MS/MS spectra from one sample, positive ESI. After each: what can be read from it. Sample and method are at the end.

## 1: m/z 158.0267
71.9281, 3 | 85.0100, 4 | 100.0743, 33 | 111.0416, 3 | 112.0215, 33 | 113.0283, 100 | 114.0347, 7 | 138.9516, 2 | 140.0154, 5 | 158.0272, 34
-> Neutral losses: CH2O2 to 112.0215. [M+H]+ of C6H7NO2S, probably Cc1ncsc1CC(=O)O. Confidence 0.73. Retention time: 35 s.
Possible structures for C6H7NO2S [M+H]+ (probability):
  Cc1ncsc1CC(=O)O (0.73)
  none of these (0.27)

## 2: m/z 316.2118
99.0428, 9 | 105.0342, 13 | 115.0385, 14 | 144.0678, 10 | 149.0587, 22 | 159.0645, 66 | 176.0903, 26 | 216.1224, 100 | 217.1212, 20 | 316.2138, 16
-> [M+H]+ of C16H29NO5; best candidate, uncertain: COC(=O)CCC(=O)OCCN1C(C)(C)CC(O)CC1(C)C. Confidence 0.52. Retention time: 71 s.
Possible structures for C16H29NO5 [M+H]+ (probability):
  COC(=O)CCC(=O)OCCN1C(C)(C)CC(O)CC1(C)C (0.52)
  C=C(CC(=O)OC)OOCCN1C(C)(C)CC(O)CC1(C)C (0.06)
  COC(=O)CCC(=O)OCCN1C(C)(C)CCC(O)C1(C)C (0.03)
  none of these (0.39)

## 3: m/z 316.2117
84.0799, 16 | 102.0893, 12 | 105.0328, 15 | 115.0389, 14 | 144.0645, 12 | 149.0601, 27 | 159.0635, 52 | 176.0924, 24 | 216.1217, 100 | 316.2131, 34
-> [M+H]+ of C16H29NO5; best candidate, uncertain: COC(=O)CCC(=O)OCCN1C(C)(C)CC(O)CC1(C)C. Confidence 0.53. Retention time: 72 s.
Possible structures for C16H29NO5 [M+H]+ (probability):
  COC(=O)CCC(=O)OCCN1C(C)(C)CC(O)CC1(C)C (0.53)
  C=C(CC(=O)OC)OOCCN1C(C)(C)CC(O)CC1(C)C (0.06)
  COC(=O)CCC(=O)OCCN1C(C)(C)CCC(O)C1(C)C (0.03)
  none of these (0.38)

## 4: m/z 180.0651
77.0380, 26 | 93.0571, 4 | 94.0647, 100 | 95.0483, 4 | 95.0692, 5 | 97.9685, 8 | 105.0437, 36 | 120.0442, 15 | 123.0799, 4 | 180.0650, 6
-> Neutral losses: C2H4O2 to 120.0442, C3H2O3 to 94.0647. [M+H]+ of C9H9NO3, probably 4-Acetamidobenzoic acid, CC(=O)Nc1ccc(C(=O)O)cc1. Class: Benzene and substituted derivatives. Confidence 0.83. Retention time: 127 s.
Possible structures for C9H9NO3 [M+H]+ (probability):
  4-Acetamidobenzoic acid, CC(=O)Nc1ccc(C(=O)O)cc1 (0.83)
  none of these (0.17)

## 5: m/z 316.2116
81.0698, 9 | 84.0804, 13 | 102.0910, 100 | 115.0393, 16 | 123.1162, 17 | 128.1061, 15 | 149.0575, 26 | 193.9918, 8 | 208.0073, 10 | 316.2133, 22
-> Ion C16H30NO5+, likely [M+H]+ of C16H29NO5; structure open. Class: Fatty Acyls. Confidence 0.84. Retention time: 127 s.
Possible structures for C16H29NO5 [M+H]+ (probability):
  COC(=O)CCC(=O)OCCN1C(C)(C)CC(O)CC1(C)C (0.21)
  COC(=O)CCC(=O)OC1CC(C)(C)N(CCO)C(C)(C)C1 (in silico) (0.06)
  none of these (0.73)

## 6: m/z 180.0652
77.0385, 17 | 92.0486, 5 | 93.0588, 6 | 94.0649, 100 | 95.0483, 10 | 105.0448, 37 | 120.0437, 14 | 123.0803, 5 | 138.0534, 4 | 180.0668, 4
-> Neutral losses: C2H4O2 to 120.0437, C3H2O3 to 94.0649. [M+H]+ of C9H9NO3, probably 4-Acetamidobenzoic acid, CC(=O)Nc1ccc(C(=O)O)cc1. Class: Benzene and substituted derivatives. Confidence 0.83. Retention time: 129 s.
Possible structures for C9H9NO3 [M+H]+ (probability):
  4-Acetamidobenzoic acid, CC(=O)Nc1ccc(C(=O)O)cc1 (0.83)
  none of these (0.17)

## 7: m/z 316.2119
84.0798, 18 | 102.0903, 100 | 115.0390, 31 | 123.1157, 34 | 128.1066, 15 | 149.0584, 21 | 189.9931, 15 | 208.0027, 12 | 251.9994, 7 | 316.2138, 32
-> Ion C16H30NO5+, likely [M+H]+ of C16H29NO5; structure open. Confidence 0.85. Retention time: 131 s.
Possible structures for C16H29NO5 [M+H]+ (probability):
  COC(=O)CCC(=O)OCCN1C(C)(C)CC(O)CC1(C)C (0.21)
  COC(=O)CCC(=O)OC1CC(C)(C)N(CCO)C(C)(C)C1 (in silico) (0.06)
  none of these (0.73)

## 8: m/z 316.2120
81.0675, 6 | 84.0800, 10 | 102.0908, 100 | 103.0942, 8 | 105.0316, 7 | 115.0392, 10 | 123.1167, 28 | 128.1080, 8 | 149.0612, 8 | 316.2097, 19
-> Ion C16H30NO5+, likely [M+H]+ of C16H29NO5; structure open. Class: Fatty Acyls. Confidence 0.89. Retention time: 132 s.
Possible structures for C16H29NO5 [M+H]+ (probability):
  COC(=O)CCC(=O)OCCN1C(C)(C)CC(O)CC1(C)C (0.11)
  CC1(C)CC(OC(=O)CCCC(=O)O)CC(C)(C)N1CCO (in silico) (0.03)
  COC(=O)CCC(=O)OC1CC(C)(C)N(CCO)C(C)(C)C1 (in silico) (0.03)
  none of these (0.83)

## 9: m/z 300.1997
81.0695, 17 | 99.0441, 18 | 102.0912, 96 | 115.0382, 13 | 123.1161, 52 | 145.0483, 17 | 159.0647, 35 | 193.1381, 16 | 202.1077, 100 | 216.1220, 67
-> Probably not a sample metabolite as such: magnesium adduct ion, MgC12H31NO4Na+. Confidence 0.56. Retention time: 157 s.

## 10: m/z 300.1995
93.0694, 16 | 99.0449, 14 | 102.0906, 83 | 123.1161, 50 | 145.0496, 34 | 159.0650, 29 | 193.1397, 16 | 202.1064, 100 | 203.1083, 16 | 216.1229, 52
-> Probably not a sample metabolite as such: magnesium adduct ion, MgC12H31NO4Na+. Confidence 0.56. Retention time: 159 s.

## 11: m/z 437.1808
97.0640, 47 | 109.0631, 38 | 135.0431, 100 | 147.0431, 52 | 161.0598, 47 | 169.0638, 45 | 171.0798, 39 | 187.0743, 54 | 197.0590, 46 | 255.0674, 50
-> Best ion formula, uncertain: C22H29O9+. Confidence 0.55. Retention time: 176 s.

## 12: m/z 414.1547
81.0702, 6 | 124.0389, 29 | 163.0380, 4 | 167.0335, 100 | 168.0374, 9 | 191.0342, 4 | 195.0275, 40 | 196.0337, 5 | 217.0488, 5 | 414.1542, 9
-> Ion C22H24NO7+, likely [M+H]+ of C22H23NO7; structure open. Confidence 0.75. Retention time: 178 s.

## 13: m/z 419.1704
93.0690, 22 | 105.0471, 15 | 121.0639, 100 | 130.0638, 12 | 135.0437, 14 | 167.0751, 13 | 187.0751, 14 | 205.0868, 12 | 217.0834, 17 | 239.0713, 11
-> Ion C22H27O8+, likely [M+H]+ of C22H26O8; structure open. Confidence 0.84. Retention time: 212 s.

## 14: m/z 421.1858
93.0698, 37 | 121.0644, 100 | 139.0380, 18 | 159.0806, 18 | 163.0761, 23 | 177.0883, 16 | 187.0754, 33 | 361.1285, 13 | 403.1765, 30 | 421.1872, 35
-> Ion C22H29O8+, likely [M+H]+ of C22H28O8; structure open. Confidence 0.88. Retention time: 230 s.
Possible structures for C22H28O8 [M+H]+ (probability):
  CC=CC=CC=CC1=C2C(=O)OC(C)CC(O)CC(O)C3(O)C(=O)CC(O)C(O1)C23 (0.21)
  none of these (0.79)

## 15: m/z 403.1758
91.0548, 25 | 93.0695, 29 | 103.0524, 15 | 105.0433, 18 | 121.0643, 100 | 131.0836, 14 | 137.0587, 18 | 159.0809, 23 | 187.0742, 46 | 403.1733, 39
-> Best ion formula, uncertain: C22H27O7+. Confidence 0.55. Retention time: 230 s.

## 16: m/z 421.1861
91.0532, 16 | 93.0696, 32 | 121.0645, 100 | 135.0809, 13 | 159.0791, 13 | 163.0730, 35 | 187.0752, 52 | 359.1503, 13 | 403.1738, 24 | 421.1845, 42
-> Neutral losses: H2O to 403.1738. Ion C22H29O8+, likely [M+H]+ of C22H28O8; structure open. Confidence 0.88. Retention time: 232 s.
Possible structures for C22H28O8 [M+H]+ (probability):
  CC=CC=CC=CC1=C2C(=O)OC(C)CC(O)CC(O)C3(O)C(=O)CC(O)C(O1)C23 (0.21)
  none of these (0.79)

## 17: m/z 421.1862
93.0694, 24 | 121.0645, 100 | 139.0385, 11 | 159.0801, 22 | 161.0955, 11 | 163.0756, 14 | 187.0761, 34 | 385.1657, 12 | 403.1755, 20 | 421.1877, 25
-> Neutral losses: H2O to 403.1755, 2 H2O to 385.1657. Ion C22H29O8+, likely [M+H]+ of C22H28O8; structure open. Confidence 0.89. Retention time: 234 s.
Possible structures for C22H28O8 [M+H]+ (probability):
  CC=CC=CC=CC1=C2C(=O)OC(C)CC(O)CC(O)C3(O)C(=O)CC(O)C(O1)C23 (0.21)
  none of these (0.79)

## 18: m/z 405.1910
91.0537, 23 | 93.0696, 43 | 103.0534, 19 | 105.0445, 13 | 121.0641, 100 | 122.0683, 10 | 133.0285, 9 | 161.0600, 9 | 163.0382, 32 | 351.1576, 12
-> Neutral losses: 3 H2O to 351.1576. Ion C22H29O7+, likely [M+H]+ of C22H28O7; structure open. Confidence 0.82. Retention time: 237 s.

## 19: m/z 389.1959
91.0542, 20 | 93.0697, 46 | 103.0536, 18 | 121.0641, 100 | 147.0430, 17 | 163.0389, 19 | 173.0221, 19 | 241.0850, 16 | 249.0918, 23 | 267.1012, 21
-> Ion C22H29O6+, likely [M+H]+ of C22H28O6; structure open. Confidence 0.85. Retention time: 238 s.
Possible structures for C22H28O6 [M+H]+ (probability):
  CC1CC=CC(=O)CC(O)CC=Cc2c(CCCCO)ccc(O)c2C(=O)O1 (0.35)
  CC=CC=CC=CC1=C2C(=O)OC(C)CC(O)CC(O)C3C(=O)CCC(O1)C23 (in silico) (0.04)
  none of these (0.61)

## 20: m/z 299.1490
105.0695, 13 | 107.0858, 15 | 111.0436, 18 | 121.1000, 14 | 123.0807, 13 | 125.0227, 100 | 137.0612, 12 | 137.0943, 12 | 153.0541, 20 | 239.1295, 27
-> Neutral losses: C6H10O5 to 137.0943. Ion C15H23O6+, likely [M+H]+ of C15H22O6; structure open. Confidence 0.82. Retention time: 238 s.

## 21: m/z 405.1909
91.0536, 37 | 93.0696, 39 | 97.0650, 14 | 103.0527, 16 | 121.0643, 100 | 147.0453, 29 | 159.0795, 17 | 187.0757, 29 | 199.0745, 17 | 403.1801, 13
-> Best ion formula, uncertain: C22H29O7+. Confidence 0.81. Retention time: 242 s.

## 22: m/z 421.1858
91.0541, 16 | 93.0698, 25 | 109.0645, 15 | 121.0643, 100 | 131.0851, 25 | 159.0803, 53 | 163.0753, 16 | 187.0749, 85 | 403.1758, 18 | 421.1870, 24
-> Neutral losses: H2O to 403.1758. Ion C22H29O8+, likely [M+H]+ of C22H28O8; structure open. Confidence 0.90. Retention time: 243 s.
Possible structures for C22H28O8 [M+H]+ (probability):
  CC=CC=CC=CC1=C2C(=O)OC(C)CC(O)CC(O)C3(O)C(=O)CC(O)C(O1)C23 (0.21)
  none of these (0.79)

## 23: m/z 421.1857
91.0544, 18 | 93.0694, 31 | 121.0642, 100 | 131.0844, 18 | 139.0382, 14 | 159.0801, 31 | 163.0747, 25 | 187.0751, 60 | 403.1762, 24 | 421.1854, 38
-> Ion C22H29O8+, likely [M+H]+ of C22H28O8; structure open. Confidence 0.90. Retention time: 245 s.
Possible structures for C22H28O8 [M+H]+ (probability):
  CC=CC=CC=CC1=C2C(=O)OC(C)CC(O)CC(O)C3(O)C(=O)CC(O)C(O1)C23 (0.21)
  none of these (0.79)

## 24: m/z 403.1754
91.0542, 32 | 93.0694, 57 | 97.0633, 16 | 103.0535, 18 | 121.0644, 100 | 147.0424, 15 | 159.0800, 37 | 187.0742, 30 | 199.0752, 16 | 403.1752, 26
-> Best ion formula, uncertain: C22H27O7+. Confidence 0.79. Retention time: 246 s.

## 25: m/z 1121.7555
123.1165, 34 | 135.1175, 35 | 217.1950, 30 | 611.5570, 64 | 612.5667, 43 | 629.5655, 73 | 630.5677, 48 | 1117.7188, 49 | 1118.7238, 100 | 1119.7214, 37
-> Low-mass fragments fit 135.1175 C10H15+, 123.1165 C9H15+. No confident formula. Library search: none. Retention time: 246 s.

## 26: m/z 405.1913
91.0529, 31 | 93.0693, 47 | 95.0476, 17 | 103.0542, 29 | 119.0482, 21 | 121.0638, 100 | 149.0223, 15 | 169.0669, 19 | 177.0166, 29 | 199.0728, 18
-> Best ion formula, uncertain: C22H29O7+. Confidence 0.79. Retention time: 249 s.

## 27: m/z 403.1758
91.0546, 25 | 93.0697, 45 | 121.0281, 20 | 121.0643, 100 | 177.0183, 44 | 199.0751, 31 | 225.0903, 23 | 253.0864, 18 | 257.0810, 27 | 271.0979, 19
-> Ion C22H27O7+, likely [M+H]+ of C22H26O7; structure open. Confidence 0.82. Retention time: 250 s.

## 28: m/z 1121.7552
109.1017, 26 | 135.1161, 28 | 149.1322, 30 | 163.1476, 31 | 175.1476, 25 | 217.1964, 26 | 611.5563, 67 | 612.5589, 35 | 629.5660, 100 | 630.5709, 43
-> Low-mass fragments fit 163.1476 C12H19+, 149.1322 C11H17+, 135.1161 C10H15+, 109.1017 C8H13+. No confident formula. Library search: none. Retention time: 251 s.

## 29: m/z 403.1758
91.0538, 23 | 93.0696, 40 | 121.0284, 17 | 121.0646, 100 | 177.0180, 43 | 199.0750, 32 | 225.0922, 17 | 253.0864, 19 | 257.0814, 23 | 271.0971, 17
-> Ion C22H27O7+, likely [M+H]+ of C22H26O7; structure open. Confidence 0.83. Retention time: 252 s.

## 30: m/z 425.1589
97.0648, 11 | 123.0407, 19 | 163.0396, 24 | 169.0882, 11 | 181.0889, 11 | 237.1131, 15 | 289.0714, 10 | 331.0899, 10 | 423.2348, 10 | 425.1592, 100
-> Ion C22H26NaO7+, likely [M+Na]+ of C22H26O7; structure open. Another ion of the same compound would help confirm this. Confidence 0.74. Retention time: 253 s.

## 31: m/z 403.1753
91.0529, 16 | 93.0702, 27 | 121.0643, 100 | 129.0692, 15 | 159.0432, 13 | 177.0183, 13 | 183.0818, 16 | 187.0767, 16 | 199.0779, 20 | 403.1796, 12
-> Best ion formula, uncertain: C22H27O7+. Confidence 0.80. Retention time: 257 s.

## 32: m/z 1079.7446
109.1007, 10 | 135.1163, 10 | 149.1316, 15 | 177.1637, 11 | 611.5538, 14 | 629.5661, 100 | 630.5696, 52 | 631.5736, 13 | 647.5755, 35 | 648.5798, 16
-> Low-mass fragments fit 149.1316 C11H17+, 135.1163 C10H15+, 109.1007 C8H13+. No confident formula. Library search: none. Retention time: 258 s.

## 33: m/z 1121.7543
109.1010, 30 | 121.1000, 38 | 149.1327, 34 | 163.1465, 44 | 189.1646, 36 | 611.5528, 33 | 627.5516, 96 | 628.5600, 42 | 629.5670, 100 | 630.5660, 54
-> Low-mass fragments fit 149.1327 C11H17+, 109.1010 C8H13+. No confident formula. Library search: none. Retention time: 259 s.

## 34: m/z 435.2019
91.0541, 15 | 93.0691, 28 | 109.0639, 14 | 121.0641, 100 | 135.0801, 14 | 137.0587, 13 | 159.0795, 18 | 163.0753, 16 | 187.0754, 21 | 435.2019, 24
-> Best ion formula, uncertain: C23H31O8+. Confidence 0.69. Retention time: 260 s.

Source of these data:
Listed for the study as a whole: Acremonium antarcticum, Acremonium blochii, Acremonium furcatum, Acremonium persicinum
Instrument: impact HD
Preparation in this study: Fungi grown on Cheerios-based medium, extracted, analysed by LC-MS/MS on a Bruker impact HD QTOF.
Sample metadata: method: LC-MS/MS, Bruker impact HD; medium: Cheerios-based medium
Dataset: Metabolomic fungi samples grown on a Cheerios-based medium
Keywords: Metabolomic, fungi, Microbes, Cheerios
